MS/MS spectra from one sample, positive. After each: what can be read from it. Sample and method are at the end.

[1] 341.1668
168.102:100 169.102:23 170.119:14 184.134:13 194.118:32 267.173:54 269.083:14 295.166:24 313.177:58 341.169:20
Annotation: Unassigned. Retention time: 3.5 min.

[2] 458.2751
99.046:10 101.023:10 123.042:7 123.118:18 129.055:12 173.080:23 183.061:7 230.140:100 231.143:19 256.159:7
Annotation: Ion C23H40NO8+, likely [M+H]+ of C23H39NO8; structure open. Class: Carboxylic acids and derivatives. Retention time: 3.4 min.
Chance of each structure for C23H39NO8 [M+H]+: CCOC(=O)CCC(=O)OCCN1C(C)(C)CC(OC(=O)CCC(=O)OCC)CC1(C)C (in silico), p=0.22 | something else, p=0.78
Peak assignments: 230.140 C11H20NO4+ | 129.055 C6H9O3+ | 123.118 C9H15+ | 101.023 C4H5O3+

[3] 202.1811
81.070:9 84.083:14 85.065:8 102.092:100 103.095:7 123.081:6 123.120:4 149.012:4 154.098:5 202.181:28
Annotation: Ion C11H24NO2+, likely [M+H]+ of C11H23NO2; structure open. This scan alone may not settle the call. Retention time: 0.2 min.
Chance of each structure for C11H23NO2 [M+H]+: 4-Hydroxy-1-(2-hydroxyethyl)-2,2,6,6-tetramethylpiperidine, CC1(C)CC(O)CC(C)(C)N1CCO, p=0.39 | something else, p=0.61
Peak assignments: 202.181 C11H24NO2+ precursor | 102.092 C5H12NO+ | 85.065 C5H9O+ | 81.070 C6H9+

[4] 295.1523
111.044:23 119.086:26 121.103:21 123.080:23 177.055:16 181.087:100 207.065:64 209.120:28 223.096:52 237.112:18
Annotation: Tentative composition C16H23O5+. This scan alone may not settle the call. Retention time: 3.7 min.
Peak assignments: 223.096 C12H15O4+ loss of C4H8O | 209.120 C12H17O3+ loss of C4H6O2 | 207.065 C11H11O4+ loss of C5H12O | 181.087 C10H13O3+ | 177.055 C10H9O3+ | 121.103 C9H13+ | 119.086 C9H11+ | 111.044 C6H7O2+

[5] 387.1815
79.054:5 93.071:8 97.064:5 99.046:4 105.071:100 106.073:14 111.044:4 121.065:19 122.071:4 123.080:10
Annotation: Ion C22H27O6+, likely [M+H]+ of C22H26O6; structure open. Retention time: 4.2 min.
Chance of each structure for C22H26O6 [M+H]+: Cc1ccc(C2OC3COC(c4ccc(C)cc4)OC3C(C(O)CO)O2)cc1, p=0.51 | Cc1ccc(C2OCC(C3OC(c4ccc(C)cc4)OC3C(O)CO)O2)cc1, p=0.05 | Cc1ccc(C2OCC(C(O)C(O)C3COC(c4ccc(C)cc4)O3)O2)cc1, p=0.04 | something else, p=0.40
Peak assignments: 121.065 C8H9O+ | 111.044 C6H7O2+ | 105.071 C8H9+ | 99.046 C5H7O2+ | 93.071 C7H9+ | 79.054 C6H7+

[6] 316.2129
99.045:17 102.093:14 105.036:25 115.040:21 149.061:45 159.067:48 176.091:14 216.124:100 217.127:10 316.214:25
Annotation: Tentatively COC(=O)CCC(=O)OCCN1C(C)(C)CC(O)CC1(C)C or a related isomer (C16H29NO5, [M+H]+). Retention time: 1.6 min.
Chance of each structure for C16H29NO5 [M+H]+: COC(=O)CCC(=O)OCCN1C(C)(C)CC(O)CC1(C)C, p=0.41 | C=C(CC(=O)OC)OOCCN1C(C)(C)CC(O)CC1(C)C, p=0.07 | COC(=O)CCC(=O)OCCN1C(C)(C)CCC(O)C1(C)C, p=0.05 | something else, p=0.47
Peak assignments: 316.214 C16H30NO5+ precursor | 216.124 C10H18NO4+ | 176.091 C7H14NO4+ | 159.067 C7H11O4+ | 149.061 C9H9O2+ | 115.040 C5H7O3+ | 99.045 C5H7O2+

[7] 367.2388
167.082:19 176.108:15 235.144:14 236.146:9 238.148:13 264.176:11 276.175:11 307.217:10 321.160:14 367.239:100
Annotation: [M+H]+ of C23H30N2O2, probably Fumigaclavine C, C=CC(C)(C)c1[nH]c2cccc3c2c1CC1C3C(OC(C)=O)C(C)CN1C. Retention time: 3.5 min.
Chance of each structure for C23H30N2O2 [M+H]+: Fumigaclavine C, C=CC(C)(C)c1[nH]c2cccc3c2c1CC1C3C(OC(C)=O)C(C)CN1C, p=0.72 | something else, p=0.28
Peak assignments: 367.239 C23H31N2O2+ precursor | 307.217 C21H27N2+ loss of C2H4O2 | 276.175 C20H22N+ loss of C3H9NO2 | 264.176 C19H22N+ | 238.148 C16H18N2+• | 236.146 C17H18N+ | 235.144 C13H19N2O2+ | 176.108 C11H14NO+ | 167.082 C8H11N2O2+

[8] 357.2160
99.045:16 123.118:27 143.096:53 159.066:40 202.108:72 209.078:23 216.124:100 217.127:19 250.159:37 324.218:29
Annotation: Probably not a sample metabolite as such: magnesium adduct ion, MgC17H34N2O2Cl+. Retention time: 3.0 min.

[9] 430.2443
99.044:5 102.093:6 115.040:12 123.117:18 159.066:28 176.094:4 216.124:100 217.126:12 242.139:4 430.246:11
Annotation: [M+H]+ of C21H35NO8, probably COC(=O)CCC(=O)OCCN1C(C)(C)CC(OC(=O)CCC(=O)OC)CC1(C)C. Class: Carboxylic acids and derivatives. Retention time: 3.0 min.
Chance of each structure for C21H35NO8 [M+H]+: COC(=O)CCC(=O)OCCN1C(C)(C)CC(OC(=O)CCC(=O)OC)CC1(C)C, p=0.78 | something else, p=0.22
Peak assignments: 430.246 C21H36NO8+ precursor | 242.139 C12H20NO4+ | 216.124 C10H18NO4+ | 159.066 C7H11O4+ | 123.117 C9H15+ | 115.040 C5H7O3+ | 102.093 C5H12NO+ | 99.044 C5H7O2+

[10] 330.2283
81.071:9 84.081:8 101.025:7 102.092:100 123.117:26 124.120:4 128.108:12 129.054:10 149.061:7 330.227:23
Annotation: Ion C17H32NO5+, likely [M+H]+ of C17H31NO5; structure open. Retention time: 2.7 min.
Chance of each structure for C17H31NO5 [M+H]+: CCOC(=O)CCC(=O)OC1CC(C)(C)N(CCO)C(C)(C)C1 (in silico), p=0.19 | something else, p=0.81
Peak assignments: 330.227 C17H32NO5+ precursor | 149.061 C9H9O2+ | 128.108 C7H14NO+ | 123.117 C9H15+ | 102.092 C5H12NO+ | 101.025 C4H5O3+ | 84.081 C5H10N+ | 81.071 C6H9+

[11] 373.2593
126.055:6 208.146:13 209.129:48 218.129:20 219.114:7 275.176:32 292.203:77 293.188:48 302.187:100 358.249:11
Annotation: Tentative composition C20H37O6+. This scan alone may not settle the call. Retention time: 4.4 min.

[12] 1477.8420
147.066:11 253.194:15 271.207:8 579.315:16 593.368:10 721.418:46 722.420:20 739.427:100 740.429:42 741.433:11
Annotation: The ion is C78H125O26+. Another ion of the same compound would help confirm this. Much of the strong signal is not assigned to this ion. Retention time: 4.1 min.

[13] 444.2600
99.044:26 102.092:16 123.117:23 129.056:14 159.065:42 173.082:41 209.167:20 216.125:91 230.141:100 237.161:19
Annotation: Tentative composition C22H38NO8+. Retention time: 3.2 min.
Chance of each structure for C22H37NO8 [M+H]+: CCOC(=O)CCC(=O)OCCN1C(C)(C)CC(OC(=O)CCC(=O)OC)CC1(C)C (in silico), p=0.12 | something else, p=0.88
Peak assignments: 230.141 C11H20NO4+ | 216.125 C10H18NO4+ | 173.082 C8H13O4+ | 159.065 C7H11O4+ | 129.056 C6H9O3+ | 123.117 C9H15+ | 102.092 C5H12NO+ | 99.044 C5H7O2+

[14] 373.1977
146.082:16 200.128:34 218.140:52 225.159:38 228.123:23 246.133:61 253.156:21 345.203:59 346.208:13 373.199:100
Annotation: Ion C17H29N2O7+, likely [M+H]+ of C17H28N2O7; structure open. Retention time: 3.1 min.
Peak assignments: 373.199 C17H29N2O7+ precursor | 345.203 C16H29N2O6+ loss of CO | 253.156 C13H21N2O3+ | 246.133 C11H20NO5+ | 228.123 C11H18NO4+ | 225.159 C12H21N2O2+ | 218.140 C10H20NO4+ | 200.128 C10H18NO3+ | 146.082 C6H12NO3+

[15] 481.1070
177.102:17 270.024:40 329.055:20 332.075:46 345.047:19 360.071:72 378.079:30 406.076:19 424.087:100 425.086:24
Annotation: Losses from the precursor: C2H5NO2 to 406.076. Tentative formulas, best first: C20H21N2O12+ (96% of fragment height). Retention time: 4.0 min.

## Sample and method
Organism or sample type: Subramaniula flavipila
Acquired on: impact HD
Preparation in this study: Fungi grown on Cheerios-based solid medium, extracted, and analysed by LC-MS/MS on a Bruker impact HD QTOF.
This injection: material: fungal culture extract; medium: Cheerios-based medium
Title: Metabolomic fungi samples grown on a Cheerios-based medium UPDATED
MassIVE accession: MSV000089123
